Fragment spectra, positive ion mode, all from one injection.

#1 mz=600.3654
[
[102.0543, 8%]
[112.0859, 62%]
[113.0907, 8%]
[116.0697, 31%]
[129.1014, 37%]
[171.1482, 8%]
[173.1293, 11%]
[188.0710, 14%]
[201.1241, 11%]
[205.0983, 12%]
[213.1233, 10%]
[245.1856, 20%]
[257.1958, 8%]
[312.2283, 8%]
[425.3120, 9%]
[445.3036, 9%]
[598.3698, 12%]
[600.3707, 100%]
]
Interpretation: Low-mass fragments fit 116.0697 C5H10NO2+, 102.0543 C4H8NO2+. Retention time: 6.6 min.

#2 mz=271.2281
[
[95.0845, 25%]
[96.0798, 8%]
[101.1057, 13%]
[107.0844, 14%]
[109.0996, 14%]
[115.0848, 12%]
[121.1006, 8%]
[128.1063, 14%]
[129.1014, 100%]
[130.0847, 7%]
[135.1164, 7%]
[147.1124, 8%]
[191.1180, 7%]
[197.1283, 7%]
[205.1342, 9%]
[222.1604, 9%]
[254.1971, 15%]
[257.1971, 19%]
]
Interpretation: Unknown. Retention time: 6.6 min.

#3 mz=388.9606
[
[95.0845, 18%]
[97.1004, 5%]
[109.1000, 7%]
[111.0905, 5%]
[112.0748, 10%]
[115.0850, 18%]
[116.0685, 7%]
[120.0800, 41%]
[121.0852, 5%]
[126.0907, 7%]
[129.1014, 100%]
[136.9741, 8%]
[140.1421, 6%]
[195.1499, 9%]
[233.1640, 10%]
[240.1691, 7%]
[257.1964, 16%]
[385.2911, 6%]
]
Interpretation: Low-mass fragments fit 140.1421 C9H18N+, 116.0685 C5H10NO2+, 115.0850 C5H11N2O+, 97.1004 C7H13+. Retention time: 6.8 min.

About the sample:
Species: Photorhabdus or Xenorhabdus
Mass spectrometer: impact
Preparation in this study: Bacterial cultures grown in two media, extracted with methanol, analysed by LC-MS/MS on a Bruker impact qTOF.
Method: Bruker impact qTOF LC-MS/MS
Material: bacterial culture extract
Extract: methanol
Data set: PhotoXeno Thai screen
Tags: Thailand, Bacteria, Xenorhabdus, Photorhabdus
